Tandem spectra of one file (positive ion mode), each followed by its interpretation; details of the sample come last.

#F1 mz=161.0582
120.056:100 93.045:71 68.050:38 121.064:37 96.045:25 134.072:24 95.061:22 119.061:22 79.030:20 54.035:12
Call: Small ions: 95.061 C5H7N2+, 68.050 C4H6N+, 54.035 C3H4N+. tR 0.2 min.

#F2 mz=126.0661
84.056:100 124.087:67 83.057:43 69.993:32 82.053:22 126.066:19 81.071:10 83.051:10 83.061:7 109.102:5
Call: Ion C5H8N3O+, likely [M+H]+ of C5H7N3O; structure open. Some main peaks are unassigned, so the spectrum may be mixed. tR 0.4 min.

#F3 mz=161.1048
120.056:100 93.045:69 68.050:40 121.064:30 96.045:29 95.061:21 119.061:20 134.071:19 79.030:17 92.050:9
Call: Ion formula probably C8H14N2Na+. Another ion of the same compound would help confirm this. tR 0.4 min.

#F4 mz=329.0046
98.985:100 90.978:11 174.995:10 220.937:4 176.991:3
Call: Reads as inorganic or metal-containing ion. Confidence 0.80. tR 7.1 min.

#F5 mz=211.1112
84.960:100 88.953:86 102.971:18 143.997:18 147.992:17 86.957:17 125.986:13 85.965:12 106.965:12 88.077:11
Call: Small ions: 88.077 C4H10NO+. tR 7.4 min.

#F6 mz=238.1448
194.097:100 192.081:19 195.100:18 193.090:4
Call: Ranked ion formulas (unconfirmed): C10H24NO3S+ (score 0.13, explains 72%). tR 7.6 min.

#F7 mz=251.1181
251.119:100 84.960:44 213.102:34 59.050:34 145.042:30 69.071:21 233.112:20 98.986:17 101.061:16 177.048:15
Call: Small ions: 69.071 C5H9+, 59.050 C3H7O+. tR 8.7 min.

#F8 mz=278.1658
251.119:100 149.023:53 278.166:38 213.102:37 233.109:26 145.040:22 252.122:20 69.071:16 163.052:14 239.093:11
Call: Neutral losses: C2H7N to 233.109. Small ions: 69.071 C5H9+. tR 10.0 min.

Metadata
Source given for the study: Law enforcement seizures, Powder
Preparation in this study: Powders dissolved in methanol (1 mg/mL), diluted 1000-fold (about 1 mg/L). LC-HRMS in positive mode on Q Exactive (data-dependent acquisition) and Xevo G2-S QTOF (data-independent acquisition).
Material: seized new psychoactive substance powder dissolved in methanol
Extract: methanol
Project: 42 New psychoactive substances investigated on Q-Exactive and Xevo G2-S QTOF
